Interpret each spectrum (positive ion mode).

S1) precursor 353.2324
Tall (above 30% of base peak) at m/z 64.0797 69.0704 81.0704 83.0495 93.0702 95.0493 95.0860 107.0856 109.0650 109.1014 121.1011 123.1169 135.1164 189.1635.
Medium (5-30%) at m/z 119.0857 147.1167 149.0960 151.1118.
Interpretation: Fragments with one fitting formula: 151.1118 C10H15O+, 147.1167 C11H15+, 123.1169 C9H15+, 119.0857 C9H11+, 109.1014 C8H13+, 109.0650 C7H9O+, 107.0856 C8H11+, 95.0860 C7H11+, 95.0493 C6H7O+, 93.0702 C7H9+, 83.0495 C5H7O+, 81.0704 C6H9+, 69.0704 C5H9+. Eluted at 196 s.

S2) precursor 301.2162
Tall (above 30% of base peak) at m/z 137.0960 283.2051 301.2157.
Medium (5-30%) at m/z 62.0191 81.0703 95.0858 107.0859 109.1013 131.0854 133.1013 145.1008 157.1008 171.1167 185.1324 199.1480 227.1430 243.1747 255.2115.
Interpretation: Fragments with one fitting formula: 171.1167 C13H15+, 133.1013 C10H13+, 131.0854 C10H11+, 109.1013 C8H13+, 107.0859 C8H11+, 95.0858 C7H11+, 81.0703 C6H9+. Eluted at 187 s.

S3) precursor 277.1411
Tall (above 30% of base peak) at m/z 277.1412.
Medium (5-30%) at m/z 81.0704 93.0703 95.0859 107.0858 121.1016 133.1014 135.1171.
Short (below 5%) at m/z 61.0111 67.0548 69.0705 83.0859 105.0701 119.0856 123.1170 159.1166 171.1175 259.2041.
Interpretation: Fragments with one fitting formula: 133.1014 C10H13+, 123.1170 C9H15+, 119.0856 C9H11+, 107.0858 C8H11+, 105.0701 C8H9+, 95.0859 C7H11+, 93.0703 C7H9+, 83.0859 C6H11+, 81.0704 C6H9+, 69.0705 C5H9+, 67.0548 C5H7+. Eluted at 197 s.

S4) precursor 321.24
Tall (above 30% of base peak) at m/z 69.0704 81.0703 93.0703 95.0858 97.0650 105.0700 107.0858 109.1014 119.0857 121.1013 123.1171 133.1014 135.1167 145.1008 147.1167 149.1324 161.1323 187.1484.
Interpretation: Fragments with one fitting formula: 123.1171 C9H15+, 119.0857 C9H11+, 109.1014 C8H13+, 107.0858 C8H11+, 105.0700 C8H9+, 97.0650 C6H9O+, 95.0858 C7H11+, 93.0703 C7H9+, 81.0703 C6H9+, 69.0704 C5H9+. Eluted at 177 s.

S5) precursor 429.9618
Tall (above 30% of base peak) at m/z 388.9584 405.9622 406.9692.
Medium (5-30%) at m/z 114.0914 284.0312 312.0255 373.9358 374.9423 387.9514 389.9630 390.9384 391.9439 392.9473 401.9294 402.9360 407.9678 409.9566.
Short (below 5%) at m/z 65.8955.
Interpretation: Reads as inorganic or metal-containing ion. Confidence 0.80. Eluted at 174 s.

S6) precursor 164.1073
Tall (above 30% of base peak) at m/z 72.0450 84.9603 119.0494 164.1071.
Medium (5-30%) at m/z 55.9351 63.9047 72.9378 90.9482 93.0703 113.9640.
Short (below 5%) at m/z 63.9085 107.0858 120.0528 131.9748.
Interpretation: Fragments with one fitting formula: 93.0703 C7H9+, 72.0450 C3H6NO+. Eluted at 163 s.

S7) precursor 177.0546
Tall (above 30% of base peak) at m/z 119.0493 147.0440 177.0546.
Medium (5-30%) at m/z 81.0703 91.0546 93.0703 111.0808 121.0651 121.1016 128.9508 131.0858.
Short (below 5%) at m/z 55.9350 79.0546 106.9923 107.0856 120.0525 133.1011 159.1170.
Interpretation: Fragments with one fitting formula: 121.0651 C8H9O+, 111.0808 C7H11O+, 91.0546 C7H7+, 81.0703 C6H9+. Eluted at 187 s.

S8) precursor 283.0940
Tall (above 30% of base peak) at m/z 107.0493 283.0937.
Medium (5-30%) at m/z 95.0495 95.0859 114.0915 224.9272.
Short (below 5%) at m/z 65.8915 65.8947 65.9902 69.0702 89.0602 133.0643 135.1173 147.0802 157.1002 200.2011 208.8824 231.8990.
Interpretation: Fragments with one fitting formula: 114.0915 C6H12NO+, 107.0493 C7H7O+, 95.0859 C7H11+, 95.0495 C6H7O+, 89.0602 C4H9O2+, 69.0702 C5H9+. Eluted at 168 s.

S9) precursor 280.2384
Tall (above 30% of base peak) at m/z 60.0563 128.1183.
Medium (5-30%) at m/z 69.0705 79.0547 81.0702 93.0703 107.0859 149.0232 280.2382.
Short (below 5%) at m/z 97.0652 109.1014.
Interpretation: Fragments with one fitting formula: 128.1183 C6H14N3+, 107.0859 C8H11+, 93.0703 C7H9+, 81.0702 C6H9+, 79.0547 C6H7+, 69.0705 C5H9+. Eluted at 175 s.

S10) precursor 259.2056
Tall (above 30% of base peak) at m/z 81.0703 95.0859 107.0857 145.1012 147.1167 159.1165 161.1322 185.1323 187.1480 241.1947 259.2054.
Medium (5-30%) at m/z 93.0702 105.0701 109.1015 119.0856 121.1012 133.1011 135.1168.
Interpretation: Fragments with one fitting formula: 161.1322 C12H17+, 147.1167 C11H15+, 145.1012 C11H13+, 133.1011 C10H13+, 119.0856 C9H11+, 109.1015 C8H13+, 107.0857 C8H11+, 105.0701 C8H9+, 95.0859 C7H11+, 93.0702 C7H9+, 81.0703 C6H9+. Eluted at 187 s.

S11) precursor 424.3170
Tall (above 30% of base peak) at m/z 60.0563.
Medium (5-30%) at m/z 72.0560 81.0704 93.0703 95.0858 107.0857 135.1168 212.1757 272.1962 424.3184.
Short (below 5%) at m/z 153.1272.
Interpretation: Fragments with one fitting formula: 107.0857 C8H11+, 95.0858 C7H11+, 93.0703 C7H9+, 81.0704 C6H9+, 72.0560 C2H6N3+. Eluted at 185 s.

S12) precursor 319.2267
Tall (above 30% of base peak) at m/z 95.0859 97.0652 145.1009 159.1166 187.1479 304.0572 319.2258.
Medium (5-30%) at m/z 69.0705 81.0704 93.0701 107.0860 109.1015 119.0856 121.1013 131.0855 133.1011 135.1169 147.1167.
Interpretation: Fragments with one fitting formula: 159.1166 C12H15+, 147.1167 C11H15+, 133.1011 C10H13+, 131.0855 C10H11+, 119.0856 C9H11+, 109.1015 C8H13+, 107.0860 C8H11+, 97.0652 C6H9O+, 95.0859 C7H11+, 93.0701 C7H9+, 81.0704 C6H9+, 69.0705 C5H9+. Eluted at 184 s.

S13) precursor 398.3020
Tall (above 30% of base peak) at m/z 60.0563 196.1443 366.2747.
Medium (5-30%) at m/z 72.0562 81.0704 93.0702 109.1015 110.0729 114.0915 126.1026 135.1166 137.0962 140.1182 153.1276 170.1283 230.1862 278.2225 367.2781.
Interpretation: Fragments with one fitting formula: 153.1276 C10H17O+, 140.1182 C7H14N3+, 137.0962 C9H13O+, 126.1026 C6H12N3+, 114.0915 C6H12NO+, 109.1015 C8H13+, 93.0702 C7H9+, 81.0704 C6H9+. Eluted at 164 s.

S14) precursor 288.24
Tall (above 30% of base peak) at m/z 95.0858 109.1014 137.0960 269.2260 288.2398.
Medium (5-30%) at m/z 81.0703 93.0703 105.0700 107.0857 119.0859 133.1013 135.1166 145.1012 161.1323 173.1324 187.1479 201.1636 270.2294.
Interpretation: Ion formula probably C20H31O+. The selected precursor is its M+1 isotope peak. Confidence 0.69. Eluted at 184 s.

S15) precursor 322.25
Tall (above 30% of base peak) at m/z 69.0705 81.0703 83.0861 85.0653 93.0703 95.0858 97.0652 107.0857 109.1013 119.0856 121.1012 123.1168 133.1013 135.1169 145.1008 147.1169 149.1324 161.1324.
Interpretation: Fragments with one fitting formula: 161.1324 C12H17+, 149.1324 C11H17+, 147.1169 C11H15+, 133.1013 C10H13+, 123.1168 C9H15+, 119.0856 C9H11+, 109.1013 C8H13+, 107.0857 C8H11+, 97.0652 C6H9O+, 95.0858 C7H11+, 93.0703 C7H9+, 85.0653 C5H9O+, 83.0861 C6H11+, 81.0703 C6H9+, 69.0705 C5H9+. Eluted at 178 s.

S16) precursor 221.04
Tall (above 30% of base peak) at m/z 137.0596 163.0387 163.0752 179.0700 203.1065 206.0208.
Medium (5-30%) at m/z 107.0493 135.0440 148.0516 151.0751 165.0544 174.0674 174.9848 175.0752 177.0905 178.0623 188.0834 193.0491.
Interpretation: Fragments with one fitting formula: 107.0493 C7H7O+. Eluted at 171 s.

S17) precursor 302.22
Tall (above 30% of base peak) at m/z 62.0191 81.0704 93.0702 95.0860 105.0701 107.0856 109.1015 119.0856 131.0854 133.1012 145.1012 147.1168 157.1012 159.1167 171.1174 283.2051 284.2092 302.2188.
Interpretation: Ion formula probably C20H29O2+. The selected precursor is its M+1 isotope peak. Confidence 0.74. Eluted at 182 s.

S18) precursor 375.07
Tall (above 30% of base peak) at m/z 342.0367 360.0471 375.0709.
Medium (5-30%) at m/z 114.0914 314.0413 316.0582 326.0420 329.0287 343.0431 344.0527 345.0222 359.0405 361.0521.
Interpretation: Fragments with one fitting formula: 114.0914 C6H12NO+. Eluted at 185 s.

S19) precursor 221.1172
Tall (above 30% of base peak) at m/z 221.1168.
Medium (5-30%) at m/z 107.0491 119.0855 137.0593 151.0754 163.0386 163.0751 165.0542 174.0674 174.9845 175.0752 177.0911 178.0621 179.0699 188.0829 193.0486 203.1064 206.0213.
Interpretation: Fragments with one fitting formula: 119.0855 C9H11+, 107.0491 C7H7O+. Eluted at 170 s.

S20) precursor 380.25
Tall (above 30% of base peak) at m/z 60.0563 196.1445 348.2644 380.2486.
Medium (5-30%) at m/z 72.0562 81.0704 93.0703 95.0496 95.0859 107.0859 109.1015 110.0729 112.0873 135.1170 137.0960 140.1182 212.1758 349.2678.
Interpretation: Fragments with one fitting formula: 140.1182 C7H14N3+, 112.0873 C5H10N3+, 109.1015 C8H13+, 107.0859 C8H11+, 95.0859 C7H11+, 95.0496 C6H7O+, 93.0703 C7H9+, 81.0704 C6H9+. Eluted at 196 s.

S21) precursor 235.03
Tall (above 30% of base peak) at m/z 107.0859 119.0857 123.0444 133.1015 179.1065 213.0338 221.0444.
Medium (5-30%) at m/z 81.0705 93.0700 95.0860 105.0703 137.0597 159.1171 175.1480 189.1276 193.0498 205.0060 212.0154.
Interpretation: No annotation. Eluted at 175 s.

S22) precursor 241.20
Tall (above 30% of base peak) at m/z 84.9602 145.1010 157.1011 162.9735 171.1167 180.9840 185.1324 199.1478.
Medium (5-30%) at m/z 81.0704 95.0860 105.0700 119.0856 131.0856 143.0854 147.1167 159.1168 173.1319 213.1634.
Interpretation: Fragments with one fitting formula: 95.0860 C7H11+, 81.0704 C6H9+. Eluted at 187 s.

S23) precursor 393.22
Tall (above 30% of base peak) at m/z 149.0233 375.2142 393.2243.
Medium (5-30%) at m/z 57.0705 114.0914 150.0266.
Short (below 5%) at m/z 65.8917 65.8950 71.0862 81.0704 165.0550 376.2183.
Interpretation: Fragments with one fitting formula: 114.0914 C6H12NO+, 71.0862 C5H11+, 57.0705 C4H9+. Eluted at 189 s.

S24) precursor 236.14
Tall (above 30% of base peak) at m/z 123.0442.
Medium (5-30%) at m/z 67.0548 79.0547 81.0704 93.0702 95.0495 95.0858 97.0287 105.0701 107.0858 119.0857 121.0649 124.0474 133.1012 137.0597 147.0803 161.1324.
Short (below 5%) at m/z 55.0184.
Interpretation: Fragments with one fitting formula: 161.1324 C12H17+, 133.1012 C10H13+, 123.0442 C7H7O2+, 121.0649 C8H9O+, 119.0857 C9H11+, 107.0858 C8H11+, 105.0701 C8H9+, 97.0287 C5H5O2+, 95.0858 C7H11+, 95.0495 C6H7O+, 93.0702 C7H9+, 81.0704 C6H9+, 79.0547 C6H7+, 67.0548 C5H7+. Eluted at 189 s.

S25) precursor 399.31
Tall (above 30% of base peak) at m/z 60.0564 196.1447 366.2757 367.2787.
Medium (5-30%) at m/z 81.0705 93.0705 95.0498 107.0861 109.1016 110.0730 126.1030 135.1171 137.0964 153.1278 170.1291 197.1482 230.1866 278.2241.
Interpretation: Fragments with one fitting formula: 170.1291 C8H16N3O+, 153.1278 C10H17O+, 137.0964 C9H13O+, 126.1030 C6H12N3+, 109.1016 C8H13+, 107.0861 C8H11+, 95.0498 C6H7O+, 93.0705 C7H9+, 81.0705 C6H9+. Eluted at 163 s.

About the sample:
Source: Euphorbiaceae
Acquired on: Q-Exactive Plus
Preparation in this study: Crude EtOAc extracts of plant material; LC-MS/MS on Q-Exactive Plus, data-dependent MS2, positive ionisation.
Run details: method: Q-Exactive Plus, ddMS2, positive mode; material: plant crude extract; setting: New Caledonia; extract: ethyl acetate
Dataset: New Caledonian Euphorbiaceae part2
